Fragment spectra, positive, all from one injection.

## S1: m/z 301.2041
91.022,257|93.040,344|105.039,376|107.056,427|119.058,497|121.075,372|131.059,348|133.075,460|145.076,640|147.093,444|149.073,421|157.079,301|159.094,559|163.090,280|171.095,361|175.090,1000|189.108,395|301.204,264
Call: No formula scored well. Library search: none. RT 7.6 min.

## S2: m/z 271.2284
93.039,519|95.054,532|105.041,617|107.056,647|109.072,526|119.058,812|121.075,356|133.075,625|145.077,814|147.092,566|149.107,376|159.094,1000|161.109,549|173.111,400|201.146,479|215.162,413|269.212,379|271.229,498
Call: No formula scored well. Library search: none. RT 7.6 min.

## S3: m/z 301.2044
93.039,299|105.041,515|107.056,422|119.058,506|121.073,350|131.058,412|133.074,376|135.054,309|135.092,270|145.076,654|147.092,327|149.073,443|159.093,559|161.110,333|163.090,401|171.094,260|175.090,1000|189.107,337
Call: Fragments with one fitting formula: 147.092 C9H11N2+, 135.092 C8H11N2+. No formula scored well. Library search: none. RT 7.6 min.

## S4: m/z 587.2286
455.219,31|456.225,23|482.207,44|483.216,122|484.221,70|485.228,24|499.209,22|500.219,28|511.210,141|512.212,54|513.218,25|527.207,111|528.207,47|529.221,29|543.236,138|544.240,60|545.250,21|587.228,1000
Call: Losses from the precursor: C2H4O2 to 527.207. Ranked ion formulas (unconfirmed): C26H39N2O11S+ (82% of fragment height). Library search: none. RT 7.6 min.

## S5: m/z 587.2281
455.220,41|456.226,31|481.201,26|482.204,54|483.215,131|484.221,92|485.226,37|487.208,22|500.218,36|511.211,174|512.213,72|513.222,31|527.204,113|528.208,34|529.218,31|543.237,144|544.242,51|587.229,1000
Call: Losses from the precursor: CO2 to 543.237, C2H4O2 to 527.204. No formula scored well. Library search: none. RT 7.7 min.

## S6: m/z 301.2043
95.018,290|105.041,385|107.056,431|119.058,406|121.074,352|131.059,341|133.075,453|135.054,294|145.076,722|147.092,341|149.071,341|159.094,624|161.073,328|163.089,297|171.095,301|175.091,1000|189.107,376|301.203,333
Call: Fragments with one fitting formula: 147.092 C9H11N2+. No formula scored well. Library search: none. RT 7.7 min.

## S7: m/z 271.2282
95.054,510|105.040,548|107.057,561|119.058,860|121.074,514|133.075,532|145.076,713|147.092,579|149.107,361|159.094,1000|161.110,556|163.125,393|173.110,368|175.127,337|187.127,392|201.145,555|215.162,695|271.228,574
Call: No formula scored well. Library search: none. RT 7.7 min.

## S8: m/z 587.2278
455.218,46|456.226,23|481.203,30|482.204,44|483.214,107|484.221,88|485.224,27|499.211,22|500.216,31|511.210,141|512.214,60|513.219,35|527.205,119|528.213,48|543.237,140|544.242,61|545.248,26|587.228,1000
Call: Losses from the precursor: CO2 to 543.237, C2H4O2 to 527.205. Ranked ion formulas (unconfirmed): C26H39N2O11S+ (81% of fragment height). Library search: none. RT 7.7 min.

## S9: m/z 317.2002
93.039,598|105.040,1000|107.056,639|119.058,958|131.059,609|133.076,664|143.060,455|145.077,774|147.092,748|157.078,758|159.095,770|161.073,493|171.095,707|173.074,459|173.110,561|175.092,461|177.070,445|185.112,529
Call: Fragments with one fitting formula: 143.060 C9H7N2+, 133.076 C8H9N2+. No formula scored well. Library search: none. RT 7.7 min.

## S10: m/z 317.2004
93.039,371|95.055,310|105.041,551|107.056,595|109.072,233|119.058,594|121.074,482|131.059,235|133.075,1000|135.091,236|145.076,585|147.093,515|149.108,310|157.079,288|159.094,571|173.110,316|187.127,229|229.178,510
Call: Fragments with one fitting formula: 135.091 C8H11N2+. No formula scored well. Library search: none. RT 7.8 min.

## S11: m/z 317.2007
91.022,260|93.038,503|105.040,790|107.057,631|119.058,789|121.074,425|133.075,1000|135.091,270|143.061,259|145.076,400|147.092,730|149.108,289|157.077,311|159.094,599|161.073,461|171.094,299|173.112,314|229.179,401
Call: Fragments with one fitting formula: 149.108 C9H13N2+, 147.092 C9H11N2+. No formula scored well. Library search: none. RT 7.8 min.

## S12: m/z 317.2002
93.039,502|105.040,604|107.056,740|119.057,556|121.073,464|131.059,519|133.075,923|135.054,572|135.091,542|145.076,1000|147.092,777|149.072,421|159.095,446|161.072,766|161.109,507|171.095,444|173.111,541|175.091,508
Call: Fragments with one fitting formula: 147.092 C9H11N2+, 135.091 C8H11N2+. No formula scored well. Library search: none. RT 7.8 min.

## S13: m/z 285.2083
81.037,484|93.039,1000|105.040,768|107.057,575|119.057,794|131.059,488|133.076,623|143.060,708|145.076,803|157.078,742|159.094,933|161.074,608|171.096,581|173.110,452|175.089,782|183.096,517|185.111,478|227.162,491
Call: Fragments with one fitting formula: 133.076 C8H9N2+. No formula scored well. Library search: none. RT 7.9 min.

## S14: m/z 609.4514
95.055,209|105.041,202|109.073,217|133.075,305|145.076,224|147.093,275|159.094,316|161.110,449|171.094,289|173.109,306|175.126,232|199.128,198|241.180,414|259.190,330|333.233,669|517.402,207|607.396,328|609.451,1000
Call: Fragments with one fitting formula: 133.075 C8H9N2+. No formula scored well. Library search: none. RT 8.0 min.

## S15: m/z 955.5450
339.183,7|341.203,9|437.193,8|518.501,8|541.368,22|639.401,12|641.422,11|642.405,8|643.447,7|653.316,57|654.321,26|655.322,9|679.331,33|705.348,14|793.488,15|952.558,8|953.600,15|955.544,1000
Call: No formula scored well. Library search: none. RT 8.0 min.

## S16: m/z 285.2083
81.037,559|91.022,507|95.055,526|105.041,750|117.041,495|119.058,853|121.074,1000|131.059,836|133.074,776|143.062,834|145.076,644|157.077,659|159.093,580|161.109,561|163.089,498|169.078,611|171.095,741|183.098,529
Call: No formula scored well. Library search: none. RT 8.1 min.

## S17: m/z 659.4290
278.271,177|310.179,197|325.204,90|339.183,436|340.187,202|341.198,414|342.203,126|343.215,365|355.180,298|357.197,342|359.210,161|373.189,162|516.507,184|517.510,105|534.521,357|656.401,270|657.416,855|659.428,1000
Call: Best ion formula, uncertain: C40H60NaO6+. A better scan would help confirm this. RT 8.1 min.

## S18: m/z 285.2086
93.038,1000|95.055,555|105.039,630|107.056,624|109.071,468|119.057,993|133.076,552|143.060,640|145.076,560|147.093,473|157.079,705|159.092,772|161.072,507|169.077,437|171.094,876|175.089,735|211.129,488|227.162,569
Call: Fragments with one fitting formula: 143.060 C9H7N2+, 133.076 C8H9N2+. No formula scored well. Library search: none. RT 8.1 min.

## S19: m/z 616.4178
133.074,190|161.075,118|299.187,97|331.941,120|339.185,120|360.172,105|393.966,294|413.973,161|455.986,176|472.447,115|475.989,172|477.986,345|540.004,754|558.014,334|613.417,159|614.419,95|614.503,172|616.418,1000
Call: No formula scored well. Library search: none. RT 8.1 min.

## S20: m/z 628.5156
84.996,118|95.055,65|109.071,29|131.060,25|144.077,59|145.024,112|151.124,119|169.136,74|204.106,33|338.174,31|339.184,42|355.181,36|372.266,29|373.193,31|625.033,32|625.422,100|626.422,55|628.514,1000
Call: Fragments with one fitting formula: 144.077 C5H10N3O2+. No formula scored well. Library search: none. RT 8.2 min.

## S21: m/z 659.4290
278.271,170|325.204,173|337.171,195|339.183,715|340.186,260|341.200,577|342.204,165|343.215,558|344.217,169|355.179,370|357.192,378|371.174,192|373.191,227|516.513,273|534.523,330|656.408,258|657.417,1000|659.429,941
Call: Best ion formula, uncertain: C40H60NaO6+. A better scan would help confirm this. RT 8.2 min.

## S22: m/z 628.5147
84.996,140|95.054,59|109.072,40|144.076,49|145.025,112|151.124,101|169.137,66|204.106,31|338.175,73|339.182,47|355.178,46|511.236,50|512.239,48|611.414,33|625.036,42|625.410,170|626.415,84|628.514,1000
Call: Fragments with one fitting formula: 144.076 C5H10N3O2+. No formula scored well. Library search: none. RT 8.2 min.

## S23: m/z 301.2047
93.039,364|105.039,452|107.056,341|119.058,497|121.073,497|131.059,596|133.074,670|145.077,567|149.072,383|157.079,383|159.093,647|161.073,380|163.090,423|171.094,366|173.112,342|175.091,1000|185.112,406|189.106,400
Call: No formula scored well. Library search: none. RT 8.2 min.

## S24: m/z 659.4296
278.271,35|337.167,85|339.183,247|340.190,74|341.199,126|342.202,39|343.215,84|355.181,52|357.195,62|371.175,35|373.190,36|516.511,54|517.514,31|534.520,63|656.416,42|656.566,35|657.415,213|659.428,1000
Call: Best ion formula, uncertain: C40H60NaO6+. A better scan would help confirm this. RT 8.2 min.

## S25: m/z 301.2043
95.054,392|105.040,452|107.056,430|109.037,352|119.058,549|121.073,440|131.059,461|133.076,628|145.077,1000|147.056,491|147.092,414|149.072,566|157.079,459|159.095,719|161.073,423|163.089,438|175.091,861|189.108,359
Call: No formula scored well. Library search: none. RT 8.2 min.

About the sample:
Organism or sample type: Sarcophyton trocheliophorum
Mass spectrometer: maXis
Setting: KB Channel
Material: soft coral crude extract
Latitude and longitude as deposited: 7.31 N, 134.52 E
Method: C18 reverse phase, ESI positive, maXis
Extract: dichloromethane-methanol (1:1)
Data set: Sarcophyton coral samples from Palau
Repository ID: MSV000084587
